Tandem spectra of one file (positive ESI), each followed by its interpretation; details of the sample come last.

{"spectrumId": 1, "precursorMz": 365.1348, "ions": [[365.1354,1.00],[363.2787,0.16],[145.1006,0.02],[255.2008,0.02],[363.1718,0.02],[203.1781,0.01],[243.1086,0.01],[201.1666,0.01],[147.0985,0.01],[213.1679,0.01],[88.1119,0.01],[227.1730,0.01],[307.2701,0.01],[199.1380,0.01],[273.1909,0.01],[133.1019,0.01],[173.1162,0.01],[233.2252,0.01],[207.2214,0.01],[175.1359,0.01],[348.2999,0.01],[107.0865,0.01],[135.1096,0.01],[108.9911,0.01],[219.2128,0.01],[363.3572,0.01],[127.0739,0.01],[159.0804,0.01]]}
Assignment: Best ion formula, uncertain: C20H22NaO5+. Another ion of the same compound would help confirm this. It comes off at 480 s.

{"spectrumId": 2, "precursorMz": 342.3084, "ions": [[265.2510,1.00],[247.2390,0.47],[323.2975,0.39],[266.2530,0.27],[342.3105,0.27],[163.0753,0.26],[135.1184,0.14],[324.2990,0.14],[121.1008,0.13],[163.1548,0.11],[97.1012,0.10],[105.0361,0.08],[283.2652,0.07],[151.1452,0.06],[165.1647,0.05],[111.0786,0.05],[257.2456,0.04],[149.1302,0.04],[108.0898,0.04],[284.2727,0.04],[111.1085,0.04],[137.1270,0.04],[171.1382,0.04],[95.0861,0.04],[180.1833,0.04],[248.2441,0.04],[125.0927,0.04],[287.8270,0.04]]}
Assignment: C21H41O3+; most likely C21H40O3 as [M+H]+. No structure assigned. The selected precursor is its M+1 isotope peak. (p = 0.82). It comes off at 480 s.

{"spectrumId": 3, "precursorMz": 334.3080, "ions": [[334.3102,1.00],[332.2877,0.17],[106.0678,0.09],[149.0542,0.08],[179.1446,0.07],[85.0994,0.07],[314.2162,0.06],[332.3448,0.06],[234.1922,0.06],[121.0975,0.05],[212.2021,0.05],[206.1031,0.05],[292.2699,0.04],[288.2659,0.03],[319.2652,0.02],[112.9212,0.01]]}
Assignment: Ion formula C20H41NNaO+; adduct and structure open. Another ion of the same compound would help confirm this. It comes off at 480 s.

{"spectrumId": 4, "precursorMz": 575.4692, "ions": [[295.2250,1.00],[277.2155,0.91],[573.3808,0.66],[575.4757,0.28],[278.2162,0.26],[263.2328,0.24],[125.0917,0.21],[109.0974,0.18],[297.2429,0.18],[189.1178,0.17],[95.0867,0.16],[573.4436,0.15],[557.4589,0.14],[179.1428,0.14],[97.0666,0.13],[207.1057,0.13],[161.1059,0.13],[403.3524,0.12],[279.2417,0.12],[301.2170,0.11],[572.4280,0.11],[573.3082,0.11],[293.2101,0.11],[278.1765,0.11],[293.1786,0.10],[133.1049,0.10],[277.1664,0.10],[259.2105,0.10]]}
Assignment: Neutral losses: H2O to 557.4589. Fragments with one fitting formula: 97.0666 C6H9O+, 95.0867 C7H11+. It comes off at 482 s.

{"spectrumId": 5, "precursorMz": 398.3566, "ions": [[132.1010,1.00,"C6H14NO2+"],[133.1055,0.18],[86.0974,0.16,"C5H12N+"],[352.3501,0.15],[396.3296,0.12],[396.2821,0.09],[380.3503,0.07,"C24H46NO2+ (H2O lost)"],[379.3131,0.07],[107.0764,0.06],[181.1556,0.06],[261.2307,0.06],[338.3228,0.06],[322.2097,0.05],[84.0919,0.05],[87.1024,0.05],[231.2032,0.05],[279.2330,0.05],[173.1311,0.05,"C13H17+"],[81.0713,0.04,"C6H9+"],[111.1111,0.04],[245.1519,0.04],[289.2407,0.04],[350.3377,0.04],[133.0797,0.04],[83.0920,0.04],[191.0885,0.04],[380.2390,0.04],[393.8428,0.04]]}
Assignment: C24H48NO3+; most likely C24H47NO3 as [M+H]+. No structure assigned. This scan alone may not settle the call. (p = 0.72). It comes off at 483 s.

{"spectrumId": 6, "precursorMz": 360.3236, "ions": [[360.3248,1.00,"C24H42NO+ precursor"],[105.0702,0.21,"C8H9+"],[122.0915,0.08],[256.2618,0.05,"C16H34NO+ (C8H8 lost)"],[105.0410,0.03],[95.0849,0.02,"C7H11+"],[163.0797,0.02],[137.8773,0.01],[178.1214,0.01,"C11H16NO+ (C13H26 lost)"],[164.0599,0.01],[171.1138,0.01],[247.2154,0.01],[109.0793,0.01],[93.0745,0.01],[97.1059,0.01],[257.2596,0.01],[123.1003,0.01],[341.6666,0.01],[137.1356,0.01],[145.0741,0.01],[106.0805,0.01],[164.0777,0.01],[274.2562,0.01],[343.1622,0.01],[146.0414,0.01],[229.0887,0.01],[190.1636,0.01],[258.2734,0.01]]}
Assignment: [M+H]+ of C24H41NO; a weak lead is C16 0 N-Acyl 2-phenylethylamine, CCCCCCCCCCCCCCCC(=O)NCCc1ccccc1 or something close to it. Class: Fatty Acyls. (p = 0.61). It comes off at 487 s.
Chance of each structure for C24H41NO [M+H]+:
  C16 0 N-Acyl 2-phenylethylamine, CCCCCCCCCCCCCCCC(=O)NCCc1ccccc1 0.43
  N-[(4-methylphenyl)methyl]hexadecanamide, CCCCCCCCCCCCCCCC(=O)NCc1ccc(C)cc1 0.04
  not listed 0.53

{"spectrumId": 7, "precursorMz": 556.4543, "ions": [[226.1776,1.00,"C13H24NO2+"],[538.4246,0.69],[538.4481,0.68,"C32H60NO5+ (H2O lost)"],[556.4500,0.56],[539.4460,0.45],[300.2159,0.28,"C16H30NO4+"],[247.1324,0.25,"C15H19O3+"],[240.1951,0.24,"C14H26NO2+"],[279.2319,0.19,"C18H31O2+"],[227.1828,0.19],[277.2198,0.18],[138.0817,0.17],[182.0999,0.16],[537.4189,0.15],[313.2582,0.15],[554.4650,0.14],[318.2127,0.14],[264.1987,0.12,"C16H26NO2+"],[314.2776,0.12],[524.4078,0.12],[399.3042,0.12],[121.0945,0.12],[138.0982,0.12],[295.2628,0.12,"C19H35O2+"],[343.2550,0.11],[174.0719,0.11],[278.1713,0.11],[224.1063,0.11]]}
Assignment: Best ion formula, uncertain: C32H62NO6+. (p = 0.60). It comes off at 490 s.

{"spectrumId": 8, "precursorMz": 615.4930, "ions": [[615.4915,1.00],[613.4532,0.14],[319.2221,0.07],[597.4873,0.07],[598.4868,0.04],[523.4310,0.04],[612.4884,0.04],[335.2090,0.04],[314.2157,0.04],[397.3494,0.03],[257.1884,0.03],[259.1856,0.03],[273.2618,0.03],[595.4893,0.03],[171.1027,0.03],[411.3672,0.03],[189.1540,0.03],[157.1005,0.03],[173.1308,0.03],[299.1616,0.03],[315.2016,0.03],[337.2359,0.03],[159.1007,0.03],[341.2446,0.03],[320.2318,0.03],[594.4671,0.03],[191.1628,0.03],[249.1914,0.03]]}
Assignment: Neutral losses: H2O to 597.4873, HF to 595.4893. It comes off at 495 s.

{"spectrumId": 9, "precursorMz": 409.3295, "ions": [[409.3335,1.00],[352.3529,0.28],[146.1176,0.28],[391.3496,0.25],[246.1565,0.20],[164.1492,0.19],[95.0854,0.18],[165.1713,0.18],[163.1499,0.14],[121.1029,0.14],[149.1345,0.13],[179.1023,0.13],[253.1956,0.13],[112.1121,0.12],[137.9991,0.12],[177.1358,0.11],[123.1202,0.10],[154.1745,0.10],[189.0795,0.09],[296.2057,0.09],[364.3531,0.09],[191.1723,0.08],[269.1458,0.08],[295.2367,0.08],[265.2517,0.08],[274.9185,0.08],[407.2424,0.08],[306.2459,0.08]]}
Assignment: Fragments with one fitting formula: 163.1499 C12H19+, 121.1029 C9H13+, 112.1121 C7H14N+. It comes off at 496 s.

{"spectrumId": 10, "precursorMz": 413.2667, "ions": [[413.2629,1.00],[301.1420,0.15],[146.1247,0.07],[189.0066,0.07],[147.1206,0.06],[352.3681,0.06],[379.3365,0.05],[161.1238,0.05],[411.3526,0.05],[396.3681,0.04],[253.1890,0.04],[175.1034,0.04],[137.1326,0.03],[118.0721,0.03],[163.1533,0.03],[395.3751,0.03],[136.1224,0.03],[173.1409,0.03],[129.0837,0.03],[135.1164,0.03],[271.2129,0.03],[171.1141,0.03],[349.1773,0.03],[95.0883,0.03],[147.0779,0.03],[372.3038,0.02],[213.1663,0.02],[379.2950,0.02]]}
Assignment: Best ion formula, uncertain: C24H38NaO4+. This scan alone may not settle the call. It comes off at 503 s.

{"spectrumId": 11, "precursorMz": 596.4862, "ions": [[240.1949,1.00,"C14H26NO2+"],[596.4916,0.66,"C35H66NO6+ precursor"],[578.4767,0.57,"C35H64NO5+ (H2O lost)"],[579.4590,0.21,"C35H63O6+ (NH3 lost)"],[314.2328,0.17,"C17H32NO4+"],[339.2814,0.16],[170.1123,0.12],[241.1983,0.10],[227.1304,0.09],[340.3039,0.09],[297.2281,0.08],[299.2617,0.08],[315.2312,0.08,"C21H31O2+"],[594.4462,0.08],[594.4039,0.08],[258.2104,0.07],[111.0834,0.07],[593.4317,0.07],[339.2455,0.07],[123.1138,0.06],[278.2129,0.06,"C17H28NO2+"],[295.2270,0.06,"C18H31O3+"],[212.1962,0.06],[171.1176,0.06],[285.2448,0.06],[332.2535,0.06],[285.2191,0.06,"C20H29O+"],[296.2344,0.05]]}
Assignment: Best ion formula, uncertain: C35H66NO6+. (p = 0.60). It comes off at 504 s.

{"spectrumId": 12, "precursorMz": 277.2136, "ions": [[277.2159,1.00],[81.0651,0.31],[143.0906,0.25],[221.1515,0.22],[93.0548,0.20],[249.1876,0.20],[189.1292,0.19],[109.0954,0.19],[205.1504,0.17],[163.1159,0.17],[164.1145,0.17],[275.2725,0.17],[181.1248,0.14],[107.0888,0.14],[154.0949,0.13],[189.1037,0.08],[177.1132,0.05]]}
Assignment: Best ion formula, uncertain: C18H29O2+. Another ion of the same compound would help confirm this. It comes off at 506 s.

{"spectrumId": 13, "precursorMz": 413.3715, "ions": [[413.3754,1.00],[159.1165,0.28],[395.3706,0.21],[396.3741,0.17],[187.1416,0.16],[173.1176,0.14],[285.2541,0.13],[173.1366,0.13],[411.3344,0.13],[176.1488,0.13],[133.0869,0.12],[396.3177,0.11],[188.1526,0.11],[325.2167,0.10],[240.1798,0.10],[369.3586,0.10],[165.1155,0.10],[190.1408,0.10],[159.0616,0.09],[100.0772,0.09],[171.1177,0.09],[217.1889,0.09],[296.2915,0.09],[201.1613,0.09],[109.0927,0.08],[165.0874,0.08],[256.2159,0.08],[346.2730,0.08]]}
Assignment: Best ion formula, uncertain: C29H49O+. This scan alone may not settle the call. It comes off at 507 s.

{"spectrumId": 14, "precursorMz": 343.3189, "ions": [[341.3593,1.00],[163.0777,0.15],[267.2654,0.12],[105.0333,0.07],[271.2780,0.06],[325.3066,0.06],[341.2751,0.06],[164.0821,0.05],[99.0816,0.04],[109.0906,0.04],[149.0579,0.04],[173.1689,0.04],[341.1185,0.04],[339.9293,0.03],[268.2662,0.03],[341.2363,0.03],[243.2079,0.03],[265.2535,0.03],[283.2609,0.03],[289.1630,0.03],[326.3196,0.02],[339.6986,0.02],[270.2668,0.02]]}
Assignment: Best ion formula, uncertain: C21H43O3+. Some main peaks are unassigned, so the spectrum may be mixed. It comes off at 507 s.

{"spectrumId": 15, "precursorMz": 388.3587, "ions": [[388.3563,1.00,"C26H46NO+ precursor"],[122.0972,0.17,"C8H12N+"],[105.0680,0.14,"C8H9+"],[123.1003,0.04],[386.3390,0.03],[125.0688,0.02],[368.3401,0.02],[209.0088,0.02],[95.0839,0.02,"C7H11+"],[97.0979,0.02],[257.2150,0.02],[284.2727,0.02],[285.2977,0.01],[135.1236,0.01],[369.3339,0.01],[130.0509,0.01],[357.0449,0.01],[213.1657,0.01,"C16H21+ (C10H25NO lost)"],[371.3205,0.01],[121.0966,0.01],[285.2635,0.01],[316.8381,0.01],[149.0266,0.01]]}
Assignment: C26H46NO+; most likely C26H45NO as [M+H]+. No structure assigned. (p = 0.81). It comes off at 514 s.
Chance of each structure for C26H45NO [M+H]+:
  N-(2-phenylethyl)octadecanamide, CCCCCCCCCCCCCCCCCC(=O)NCCc1ccccc1 (in silico) 0.10
  not listed 0.90

{"spectrumId": 16, "precursorMz": 538.4423, "ions": [[224.1994,1.00,"C14H26NO+"],[258.2016,0.38],[170.1183,0.36,"C9H16NO2+"],[242.1935,0.18],[225.2057,0.18],[109.1035,0.16],[279.2306,0.11,"C18H31O2+"],[536.4370,0.10],[185.1149,0.09],[535.4067,0.09],[258.1628,0.08],[224.1409,0.08],[93.0650,0.07],[188.1207,0.07],[324.2582,0.07],[167.1058,0.06,"C10H15O2+"],[240.1926,0.06],[241.1875,0.06],[127.1113,0.05,"C8H15O+"],[155.1048,0.05,"C9H15O2+"],[256.1924,0.05,"C14H26NO3+"],[282.2763,0.05,"C18H36NO+"],[323.3091,0.05],[198.1464,0.05,"C11H20NO2+"],[137.0935,0.05],[297.2610,0.05],[272.1689,0.05],[535.2866,0.05]]}
Assignment: Best ion formula, uncertain: C32H60NO5+. This scan alone may not settle the call. (p = 0.78). It comes off at 514 s.

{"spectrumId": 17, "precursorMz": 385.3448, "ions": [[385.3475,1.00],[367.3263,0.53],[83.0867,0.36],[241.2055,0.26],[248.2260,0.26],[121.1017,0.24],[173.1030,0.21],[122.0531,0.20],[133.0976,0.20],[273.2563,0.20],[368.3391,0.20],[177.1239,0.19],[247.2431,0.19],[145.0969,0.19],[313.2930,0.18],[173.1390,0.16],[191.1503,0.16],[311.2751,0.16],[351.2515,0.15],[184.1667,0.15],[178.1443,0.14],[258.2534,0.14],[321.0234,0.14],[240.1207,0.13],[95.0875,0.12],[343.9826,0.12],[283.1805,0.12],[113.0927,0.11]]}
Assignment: Best ion formula, uncertain: C27H45O+. This scan alone may not settle the call. Some main peaks are unassigned, so the spectrum may be mixed. It comes off at 516 s.

{"spectrumId": 18, "precursorMz": 609.5087, "ions": [[313.2723,1.00,"C19H37O3+"],[591.4918,0.66,"C37H67O5+ (H2O lost)"],[335.2632,0.33],[592.5023,0.31],[261.2198,0.31,"C18H29O+"],[313.2429,0.30],[353.2664,0.27,"C21H37O4+"],[243.2063,0.25],[607.4813,0.24],[279.2268,0.23],[573.4775,0.19],[592.4179,0.16],[173.1333,0.16,"C13H17+"],[335.2330,0.16],[109.1010,0.15,"C8H13+"],[574.4924,0.13],[277.2109,0.13],[86.0986,0.12],[295.2175,0.11],[607.3997,0.11],[590.4518,0.11],[189.1088,0.11],[590.4946,0.10],[121.1050,0.10],[573.4231,0.10],[155.1039,0.09],[163.1488,0.09,"C12H19+"],[262.2143,0.09]]}
Assignment: Best ion formula, uncertain: C37H69O6+. It comes off at 517 s.

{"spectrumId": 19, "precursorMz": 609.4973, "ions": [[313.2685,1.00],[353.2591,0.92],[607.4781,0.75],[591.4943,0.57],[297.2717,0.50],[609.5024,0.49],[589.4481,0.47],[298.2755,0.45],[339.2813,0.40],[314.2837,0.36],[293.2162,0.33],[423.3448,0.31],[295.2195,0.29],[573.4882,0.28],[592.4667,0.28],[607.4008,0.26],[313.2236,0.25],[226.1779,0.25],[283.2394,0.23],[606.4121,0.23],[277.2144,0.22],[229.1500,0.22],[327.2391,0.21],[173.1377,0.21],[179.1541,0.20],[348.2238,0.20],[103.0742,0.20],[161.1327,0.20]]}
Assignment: Unknown. It comes off at 520 s.

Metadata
Source given for the study: environmental samples
Mass spectrometer: maXis
Treatment: cadaver decomposition
Method: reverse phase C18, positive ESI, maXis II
Material: soil swab near human cadaver
Setting: semi-arid steppe facility
Study: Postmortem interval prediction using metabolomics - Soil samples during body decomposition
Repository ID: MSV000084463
